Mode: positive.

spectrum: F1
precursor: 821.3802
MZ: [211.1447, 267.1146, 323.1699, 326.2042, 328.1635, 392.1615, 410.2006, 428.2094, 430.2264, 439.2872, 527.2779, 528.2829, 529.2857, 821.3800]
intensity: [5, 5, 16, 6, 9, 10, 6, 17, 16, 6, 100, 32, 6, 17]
C37H57N8O11S+; most likely C37H56N8O11S as [M+H]+. No structure assigned. Eluted at 208 s.
Chance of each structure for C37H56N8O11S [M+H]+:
  CC(C)C(NC(=O)C(CO)NC(=O)C(CCC(N)=O)NC(=O)C1CCCN1C(=O)C1CCCN1C(=O)C(Cc1ccccc1)NC(=O)C(N)CCS(C)=O)C(=O)O (in silico), p=0.14
  none of these, p=0.86

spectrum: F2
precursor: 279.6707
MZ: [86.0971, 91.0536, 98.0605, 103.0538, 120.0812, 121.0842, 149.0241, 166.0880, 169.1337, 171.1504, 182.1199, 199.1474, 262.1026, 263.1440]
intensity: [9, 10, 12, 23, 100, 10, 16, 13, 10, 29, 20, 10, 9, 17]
Formula: undetermined. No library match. Eluted at 219 s.

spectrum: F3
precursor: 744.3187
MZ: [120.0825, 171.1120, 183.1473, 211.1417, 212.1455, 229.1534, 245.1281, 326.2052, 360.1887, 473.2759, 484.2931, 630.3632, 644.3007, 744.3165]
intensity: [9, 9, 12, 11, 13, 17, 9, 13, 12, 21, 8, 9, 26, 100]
C37H47N5NaO10+; most likely C37H47N5O10 as [M+Na]+. No structure assigned. Another ion of the same compound would help confirm this. Eluted at 256 s.
Peak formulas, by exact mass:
  744.3165 C37H47N5NaO10+ precursor
  212.1455 C15H18N+
  120.0825 C8H10N+

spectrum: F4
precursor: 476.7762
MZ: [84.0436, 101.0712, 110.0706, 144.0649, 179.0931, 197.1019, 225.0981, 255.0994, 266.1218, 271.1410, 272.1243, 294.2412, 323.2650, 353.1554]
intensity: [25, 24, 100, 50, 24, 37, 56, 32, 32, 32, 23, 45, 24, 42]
Low-mass fragments fit 101.0712 C4H9N2O+. Formula: undetermined. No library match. Eluted at 323 s.

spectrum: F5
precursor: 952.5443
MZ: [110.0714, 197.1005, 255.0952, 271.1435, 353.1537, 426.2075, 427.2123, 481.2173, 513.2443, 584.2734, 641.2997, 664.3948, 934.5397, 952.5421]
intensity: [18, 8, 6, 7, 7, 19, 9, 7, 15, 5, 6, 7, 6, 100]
Precursor loses H2O to 934.5397. Formula: undetermined. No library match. Eluted at 323 s.

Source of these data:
Source given for the study: environmental samples
Acquired on: maXis
Preparation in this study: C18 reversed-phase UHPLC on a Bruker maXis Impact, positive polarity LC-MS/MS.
Setting: cave
Material: bacterial isolate
Dataset: Cave Bacteria Metabolic Profiling
Tags: Cave Bacteria
Repository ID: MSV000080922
